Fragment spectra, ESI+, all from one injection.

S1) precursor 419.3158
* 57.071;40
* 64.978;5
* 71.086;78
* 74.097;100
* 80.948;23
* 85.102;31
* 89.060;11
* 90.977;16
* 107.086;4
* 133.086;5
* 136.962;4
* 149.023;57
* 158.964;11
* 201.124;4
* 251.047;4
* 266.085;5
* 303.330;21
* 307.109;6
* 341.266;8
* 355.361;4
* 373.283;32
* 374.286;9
Likely formula C26H42O4 ([M+H]+, ion C26H43O4+). Likely class: Benzene and substituted derivatives. Confidence 0.95. Elutes at 31.6 min.
Structure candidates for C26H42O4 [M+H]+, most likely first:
  Diisononyl phthalate, CC(C)CCCCCCOC(=O)c1ccccc1C(=O)OCCCCCCC(C)C, p=0.25
  Maxacalcitol, C=C1C(=CC=C2CCCC3(C)C2CCC3C(C)OCCC(C)(C)O)CC(O)CC1O, p=0.18
  Bis(3,5,5-trimethylhexyl) phthalate, CC(CCOC(=O)c1ccccc1C(=O)OCCC(C)CC(C)(C)C)CC(C)(C)C, p=0.07
  CC(C)CCCCCCCOC(=O)c1ccccc1C(=O)OCCCCCC(C)C, p=0.05
  bis(3,3,5-trimethylhexyl) benzene-1,2-dicarboxylate, CC(C)CC(C)(C)CCOC(=O)c1ccccc1C(=O)OCCC(C)(C)CC(C)C, p=0.03
  none of these, p=0.42
Assigned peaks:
  57.071 = C4H9+
  71.086 = C5H11+
  85.102 = C6H13+
  107.086 = C8H11+
  149.023 = C8H5O3+

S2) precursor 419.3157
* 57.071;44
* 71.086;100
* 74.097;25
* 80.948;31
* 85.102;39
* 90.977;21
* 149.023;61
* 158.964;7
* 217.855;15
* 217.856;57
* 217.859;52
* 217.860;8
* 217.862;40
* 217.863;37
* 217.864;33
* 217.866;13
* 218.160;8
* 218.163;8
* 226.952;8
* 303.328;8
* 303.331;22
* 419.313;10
Likely formula C26H42O4 ([M+H]+, ion C26H43O4+). Much of the strong signal is not assigned to this ion. Elutes at 31.0 min.

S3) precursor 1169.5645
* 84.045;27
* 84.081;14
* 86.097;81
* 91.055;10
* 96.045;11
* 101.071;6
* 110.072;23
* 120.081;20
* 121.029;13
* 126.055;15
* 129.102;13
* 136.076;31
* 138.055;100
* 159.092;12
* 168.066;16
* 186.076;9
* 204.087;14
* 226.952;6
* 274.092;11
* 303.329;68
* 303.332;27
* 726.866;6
Low-mass fragments fit 168.066 C8H10NO3+, 159.092 C10H11N2+, 138.055 C7H8NO2+, 136.076 C8H10NO+, 129.102 C6H13N2O+, 126.055 C6H8NO2+, 120.081 C8H10N+, 110.072 C5H8N3+, 101.071 C4H9N2O+, 96.045 C5H6NO+, 91.055 C7H7+, 86.097 C5H12N+, 84.081 C5H10N+, 84.045 C4H6NO+. Often a marker: 136.076 (tyrosine immonium), 120.081 (phenylalanine immonium), 110.072 (histidine immonium); isomers are possible. Elutes at 30.5 min.

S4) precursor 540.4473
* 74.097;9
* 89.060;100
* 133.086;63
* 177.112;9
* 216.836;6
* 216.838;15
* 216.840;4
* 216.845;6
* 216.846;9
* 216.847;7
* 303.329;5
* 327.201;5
[M+NH4]+ of C28H58O8; a weak lead is CCCCCCCCCCCCCCOCCOCCOCCOCCOCCOCCOCCO or something close to it. Confidence 0.56. Elutes at 30.4 min.
Structure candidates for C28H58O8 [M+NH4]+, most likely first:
  CCCCCCCCCCCCCCOCCOCCOCCOCCOCCOCCOCCO, p=0.56
  none of these, p=0.44

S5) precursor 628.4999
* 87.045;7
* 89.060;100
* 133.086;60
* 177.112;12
[M+NH4]+ of C32H66O10; a weak lead is CCCCCCCCCCCCCCOCCOCCOCCOCCOCCOCCOCCOCCOCCO or something close to it. Confidence 0.66. Elutes at 31.7 min.
Structure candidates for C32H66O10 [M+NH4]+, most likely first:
  CCCCCCCCCCCCCCOCCOCCOCCOCCOCCOCCOCCOCCOCCO, p=0.66
  none of these, p=0.34
Assigned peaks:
  87.045 = C4H7O2+
  89.060 = C4H9O2+
  133.086 = C6H13O3+
  177.112 = C8H17O4+

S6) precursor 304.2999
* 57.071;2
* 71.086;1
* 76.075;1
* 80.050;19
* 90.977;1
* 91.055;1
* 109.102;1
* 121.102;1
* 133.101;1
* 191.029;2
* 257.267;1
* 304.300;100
[M]+ of C21H38N; a weak lead is Cetylpyridinium, CCCCCCCCCCCCCCCC[n+]1ccccc1 or something close to it. Confidence 0.63. Elutes at 30.7 min.
Structure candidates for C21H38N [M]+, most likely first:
  Cetylpyridinium, CCCCCCCCCCCCCCCC[n+]1ccccc1, p=0.43
  none of these, p=0.57
Assigned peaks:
  57.071 = C4H9+
  71.086 = C5H11+
  80.050 = C5H6N+
  91.055 = C7H7+
  109.102 = C8H13+
  121.102 = C9H13+
  133.101 = C10H13+
  304.300 = C21H38N+ (precursor)

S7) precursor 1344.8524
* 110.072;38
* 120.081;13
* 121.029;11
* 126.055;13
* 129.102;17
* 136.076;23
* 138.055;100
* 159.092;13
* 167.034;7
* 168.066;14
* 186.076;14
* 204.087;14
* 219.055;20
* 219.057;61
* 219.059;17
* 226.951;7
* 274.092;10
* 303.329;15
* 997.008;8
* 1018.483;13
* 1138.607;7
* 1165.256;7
Low-mass fragments fit 138.055 C7H8NO2+, 136.076 C8H10NO+, 129.102 C6H13N2O+, 126.055 C6H8NO2+, 120.081 C8H10N+, 110.072 C5H8N3+. Often a marker: 136.076 (tyrosine immonium), 110.072 (histidine immonium); isomers are possible. Elutes at 31.0 min.

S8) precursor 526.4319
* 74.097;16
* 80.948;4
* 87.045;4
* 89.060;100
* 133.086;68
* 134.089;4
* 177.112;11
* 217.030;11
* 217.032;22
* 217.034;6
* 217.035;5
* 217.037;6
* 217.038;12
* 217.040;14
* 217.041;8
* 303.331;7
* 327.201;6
Tentative composition C27H60NO8+. Confidence 0.62. Elutes at 31.5 min.
Structure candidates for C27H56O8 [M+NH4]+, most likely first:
  CCCCCCCCCCCCCOCCOCCOCCOCCOCCOCCOCCO, p=0.12
  CC(C)CCCCCCCCCCOCCOCCOCCOCCOCCOCCOCCO, p=0.03
  CCCCCCCCCCCC(C)OCCOCCOCCOCCOCCOCCOCCO (in silico), p=0.03
  none of these, p=0.82
Assigned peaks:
  87.045 = C4H7O2+

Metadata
Source: Vipera
Instrument: Q Exactive HF
Preparation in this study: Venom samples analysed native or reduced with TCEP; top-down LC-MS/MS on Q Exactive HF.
Sample: material: venom; treatment: native (not reduced)
Study: Top-down venomics of 12 turkish viper species
Keywords: Venom, Top-down proteomics, Top-down venomics
Accession: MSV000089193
